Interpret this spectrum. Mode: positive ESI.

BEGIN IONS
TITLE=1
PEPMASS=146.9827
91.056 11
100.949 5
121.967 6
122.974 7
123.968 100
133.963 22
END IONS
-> Reads as inorganic or metal-containing ion. A better scan would help confirm this. tR 293 s.

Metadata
MS platform: maXis
Run details: run type: blank
Data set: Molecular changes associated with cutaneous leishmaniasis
